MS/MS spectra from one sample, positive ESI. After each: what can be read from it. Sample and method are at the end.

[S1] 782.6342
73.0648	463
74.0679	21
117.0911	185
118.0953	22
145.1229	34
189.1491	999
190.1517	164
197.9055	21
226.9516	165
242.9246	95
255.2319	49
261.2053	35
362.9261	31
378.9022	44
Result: Small ions: 117.0911 C6H13O2+, 73.0648 C4H9O+. Eluted at 38.2 min.

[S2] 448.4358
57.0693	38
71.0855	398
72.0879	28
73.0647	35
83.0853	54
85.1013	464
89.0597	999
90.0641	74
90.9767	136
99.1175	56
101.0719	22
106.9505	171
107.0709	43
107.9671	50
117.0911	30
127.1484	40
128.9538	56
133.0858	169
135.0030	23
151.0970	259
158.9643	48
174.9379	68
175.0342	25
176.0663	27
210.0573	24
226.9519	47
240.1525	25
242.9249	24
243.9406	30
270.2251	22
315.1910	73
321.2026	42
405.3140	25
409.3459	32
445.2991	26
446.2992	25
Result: Likely formula C26H54O4 ([M+NH4]+, ion C26H58NO4+). Likely class: Organooxygen compounds. Confidence 0.86. Eluted at 38.4 min.
Fragment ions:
  151.0970 C6H15O4+
  107.0709 C4H11O3+
  99.1175 C7H15+
  85.1013 C6H13+
  83.0853 C6H11+
  71.0855 C5H11+
Candidates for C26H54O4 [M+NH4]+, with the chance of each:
  0.49 2-[2-(2-icosoxyethoxy)ethoxy]ethanol, CCCCCCCCCCCCCCCCCCCCOCCOCCOCCO
  0.07 1-[2-[2-(2-decoxyethoxy)ethoxy]ethoxy]decane, CCCCCCCCCCOCCOCCOCCOCCCCCCCCCC
  0.05 CC(C)CCCC(C)CCOCCOCCOCCOCCC(C)CCCC(C)C
  0.05 CC(C)CCCC(C)CCCC(C)CCCC(C)CCOCCOCCOCCO
  0.34 something else

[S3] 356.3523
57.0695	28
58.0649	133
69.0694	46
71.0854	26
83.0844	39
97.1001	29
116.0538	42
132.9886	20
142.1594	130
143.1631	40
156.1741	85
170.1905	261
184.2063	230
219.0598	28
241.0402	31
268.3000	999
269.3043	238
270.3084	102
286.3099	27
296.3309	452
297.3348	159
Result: Likely formula C22H45NO2 ([M+H]+, ion C22H46NO2+). Confidence 0.87. Eluted at 37.9 min.
Fragment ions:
  296.3309 C20H42N+ (loss of C2H4O2)
  268.3000 C18H38N+ (loss of C4H8O2)
  184.2063 C12H26N+ (loss of C10H20O2)
  170.1905 C11H24N+ (loss of C11H22O2)
  156.1741 C10H22N+
  142.1594 C9H20N+
  69.0694 C5H9+
  58.0649 C3H8N+

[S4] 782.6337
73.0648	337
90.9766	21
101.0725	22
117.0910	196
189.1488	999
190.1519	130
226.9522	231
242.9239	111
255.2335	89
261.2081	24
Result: Small ions: 117.0910 C6H13O2+, 73.0648 C4H9O+. Eluted at 38.2 min.

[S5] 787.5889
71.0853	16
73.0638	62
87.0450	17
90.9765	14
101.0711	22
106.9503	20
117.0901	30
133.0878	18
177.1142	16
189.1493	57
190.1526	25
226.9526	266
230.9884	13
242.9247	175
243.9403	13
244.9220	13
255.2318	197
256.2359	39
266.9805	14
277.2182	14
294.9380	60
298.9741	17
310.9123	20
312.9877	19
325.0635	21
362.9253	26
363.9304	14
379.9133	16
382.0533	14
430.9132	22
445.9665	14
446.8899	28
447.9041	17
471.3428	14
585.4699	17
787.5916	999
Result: Small ions: 101.0711 C4H9N2O+, 71.0853 C5H11+. Eluted at 38.2 min.

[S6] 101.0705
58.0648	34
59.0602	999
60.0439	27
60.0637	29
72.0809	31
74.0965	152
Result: Likely formula C4H8N2O ([M+H]+, ion C4H9N2O+). Likely class: Carboxylic acids and derivatives. Confidence 0.82. Eluted at 38.2 min.
Fragment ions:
  59.0602 C2H7N2+ (loss of C2H2O)
Candidates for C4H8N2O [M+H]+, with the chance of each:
  0.10 N-(1-aminoethylidene)acetamide, CC(=O)N=C(C)N
  0.05 N-(methyliminomethyl)acetamide, CN=CNC(C)=O
  0.85 something else

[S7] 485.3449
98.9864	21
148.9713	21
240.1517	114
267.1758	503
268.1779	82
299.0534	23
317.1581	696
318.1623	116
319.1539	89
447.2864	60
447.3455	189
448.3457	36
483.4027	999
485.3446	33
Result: Best ion formula, uncertain: C26H54NaO2S2+. Confidence 0.61. Eluted at 37.9 min.
Fragment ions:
  485.3446 precursor
  317.1581 C14H30NaO2S2+ (loss of C12H24)
  267.1758 C14H28NaOS+
Candidates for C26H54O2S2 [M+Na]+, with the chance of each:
  0.17 CCCCCCCCCCCCS(=O)CCS(=O)CCCCCCCCCCCC (in silico)
  0.83 something else

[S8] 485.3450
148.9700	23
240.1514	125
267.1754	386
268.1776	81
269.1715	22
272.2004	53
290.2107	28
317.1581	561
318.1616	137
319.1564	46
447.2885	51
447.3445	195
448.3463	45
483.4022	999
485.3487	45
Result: Best ion formula, uncertain: C26H54NaO2S2+. Eluted at 37.9 min.

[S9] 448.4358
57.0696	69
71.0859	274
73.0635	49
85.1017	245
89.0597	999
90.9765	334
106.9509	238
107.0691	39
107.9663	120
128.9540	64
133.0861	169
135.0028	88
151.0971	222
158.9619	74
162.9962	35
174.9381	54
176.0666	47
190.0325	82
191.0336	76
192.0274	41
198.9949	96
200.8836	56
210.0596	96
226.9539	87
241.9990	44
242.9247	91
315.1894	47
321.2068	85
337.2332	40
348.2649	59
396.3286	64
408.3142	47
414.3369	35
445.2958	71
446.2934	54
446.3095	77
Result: Likely formula C26H54O4 ([M+NH4]+, ion C26H58NO4+). Confidence 0.75. Eluted at 38.3 min.
Fragment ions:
  151.0971 C6H15O4+
  85.1017 C6H13+
  71.0859 C5H11+
  57.0696 C4H9+
Candidates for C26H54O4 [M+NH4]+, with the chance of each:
  0.38 2-[2-(2-icosoxyethoxy)ethoxy]ethanol, CCCCCCCCCCCCCCCCCCCCOCCOCCOCCO
  0.13 1-[2-[2-(2-decoxyethoxy)ethoxy]ethoxy]decane, CCCCCCCCCCOCCOCCOCCOCCCCCCCCCC
  0.04 1-[2-[2-(2-octoxyethoxy)ethoxy]ethoxy]dodecane, CCCCCCCCCCCCOCCOCCOCCOCCCCCCCC
  0.04 1-[2-[2-(2-pentoxyethoxy)ethoxy]ethoxy]pentadecane, CCCCCCCCCCCCCCCOCCOCCOCCOCCCCC
  0.41 something else

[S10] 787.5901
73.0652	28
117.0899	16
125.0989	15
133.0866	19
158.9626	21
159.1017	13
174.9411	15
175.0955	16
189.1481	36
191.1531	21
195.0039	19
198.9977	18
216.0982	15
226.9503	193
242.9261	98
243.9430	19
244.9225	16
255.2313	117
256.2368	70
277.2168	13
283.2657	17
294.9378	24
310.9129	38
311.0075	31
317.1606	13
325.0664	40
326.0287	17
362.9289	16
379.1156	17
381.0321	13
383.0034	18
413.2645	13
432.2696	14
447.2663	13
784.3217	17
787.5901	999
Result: Small ions: 159.1017 C8H15O3+, 133.0866 C6H13O3+, 73.0652 C4H9O+. Eluted at 38.2 min.

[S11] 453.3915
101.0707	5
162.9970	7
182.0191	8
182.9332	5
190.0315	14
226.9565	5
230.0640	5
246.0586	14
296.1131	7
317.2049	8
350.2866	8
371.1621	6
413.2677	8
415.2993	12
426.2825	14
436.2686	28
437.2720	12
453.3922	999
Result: Best ion formula, uncertain: C26H54NaO4+. This ion alone may not settle the call. Eluted at 38.3 min.

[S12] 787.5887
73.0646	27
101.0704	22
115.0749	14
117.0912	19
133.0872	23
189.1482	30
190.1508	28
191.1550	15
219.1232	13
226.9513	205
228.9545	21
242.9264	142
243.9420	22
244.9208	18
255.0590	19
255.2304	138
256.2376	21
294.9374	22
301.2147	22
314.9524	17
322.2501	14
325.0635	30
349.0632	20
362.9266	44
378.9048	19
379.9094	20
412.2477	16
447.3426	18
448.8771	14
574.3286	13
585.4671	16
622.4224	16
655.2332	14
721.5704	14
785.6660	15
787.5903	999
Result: Small ions: 117.0912 C6H13O2+, 101.0704 C4H9N2O+, 73.0646 C4H9O+. Eluted at 38.3 min.

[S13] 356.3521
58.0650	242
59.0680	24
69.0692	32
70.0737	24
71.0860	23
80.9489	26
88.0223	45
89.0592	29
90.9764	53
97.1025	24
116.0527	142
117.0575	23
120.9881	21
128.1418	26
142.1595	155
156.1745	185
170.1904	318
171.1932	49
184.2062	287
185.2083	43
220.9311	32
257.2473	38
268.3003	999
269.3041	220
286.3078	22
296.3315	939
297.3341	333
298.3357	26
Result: Likely formula C22H45NO2 ([M+H]+, ion C22H46NO2+). Confidence 0.87. Eluted at 37.9 min.
Fragment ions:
  296.3315 C20H42N+ (loss of C2H4O2)
  268.3003 C18H38N+ (loss of C4H8O2)
  184.2062 C12H26N+ (loss of C10H20O2)
  170.1904 C11H24N+ (loss of C11H22O2)
  156.1745 C10H22N+
  142.1595 C9H20N+
  58.0650 C3H8N+

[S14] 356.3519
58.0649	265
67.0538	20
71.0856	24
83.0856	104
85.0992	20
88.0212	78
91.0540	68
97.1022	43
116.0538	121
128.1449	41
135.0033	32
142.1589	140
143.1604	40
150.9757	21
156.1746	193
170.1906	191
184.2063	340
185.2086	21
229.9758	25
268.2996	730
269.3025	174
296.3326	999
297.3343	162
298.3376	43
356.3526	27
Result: Likely formula C22H45NO2 ([M+H]+, ion C22H46NO2+). Confidence 0.87. Eluted at 37.9 min.
Fragment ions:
  356.3526 precursor
  296.3326 C20H42N+ (loss of C2H4O2)
  268.2996 C18H38N+ (loss of C4H8O2)
  184.2063 C12H26N+ (loss of C10H20O2)
  170.1906 C11H24N+ (loss of C11H22O2)
  156.1746 C10H22N+
  142.1589 C9H20N+
  97.1022 C7H13+
  91.0540 C7H7+
  83.0856 C6H11+
  58.0649 C3H8N+

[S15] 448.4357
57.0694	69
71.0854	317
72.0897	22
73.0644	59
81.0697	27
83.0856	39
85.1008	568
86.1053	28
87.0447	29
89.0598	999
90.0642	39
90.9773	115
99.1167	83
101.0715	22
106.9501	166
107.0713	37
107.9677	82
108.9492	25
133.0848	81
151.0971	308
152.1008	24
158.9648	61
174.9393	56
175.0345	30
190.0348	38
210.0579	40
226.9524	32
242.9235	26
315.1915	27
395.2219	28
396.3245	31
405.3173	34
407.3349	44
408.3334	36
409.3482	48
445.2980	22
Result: Likely formula C26H54O4 ([M+NH4]+, ion C26H58NO4+). Likely class: Organooxygen compounds. Confidence 0.86. Eluted at 38.4 min.
Fragment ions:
  151.0971 C6H15O4+
  99.1167 C7H15+
  85.1008 C6H13+
  73.0644 C4H9O+
  71.0854 C5H11+
  57.0694 C4H9+
Candidates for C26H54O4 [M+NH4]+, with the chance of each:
  0.49 2-[2-(2-icosoxyethoxy)ethoxy]ethanol, CCCCCCCCCCCCCCCCCCCCOCCOCCOCCO
  0.07 1-[2-[2-(2-decoxyethoxy)ethoxy]ethoxy]decane, CCCCCCCCCCOCCOCCOCCOCCCCCCCCCC
  0.05 CC(C)CCCC(C)CCOCCOCCOCCOCCC(C)CCCC(C)C
  0.05 CC(C)CCCC(C)CCCC(C)CCCC(C)CCOCCOCCOCCO
  0.34 something else

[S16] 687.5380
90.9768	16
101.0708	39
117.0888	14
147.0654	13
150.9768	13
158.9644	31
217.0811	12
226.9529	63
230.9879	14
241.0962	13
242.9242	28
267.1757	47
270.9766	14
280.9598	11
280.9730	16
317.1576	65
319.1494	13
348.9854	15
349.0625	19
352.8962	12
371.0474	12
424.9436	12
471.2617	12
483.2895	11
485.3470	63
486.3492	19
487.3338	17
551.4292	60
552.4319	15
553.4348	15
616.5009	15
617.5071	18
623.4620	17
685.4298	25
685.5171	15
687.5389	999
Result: Best ion formula, uncertain: C37H76NaO9+. This ion alone may not settle the call. Eluted at 38.1 min.

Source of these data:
Sample origin: Pseudomonas aeruginosa
Instrument: maXis
Preparation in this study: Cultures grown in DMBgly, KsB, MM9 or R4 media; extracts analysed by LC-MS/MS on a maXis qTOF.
Medium: DMBgly
Strain: TUEPA
Dataset: Dataset Creation from GNPS Molcular Networking - Pseudomonas, streptomycetes, and Nocardia spp.
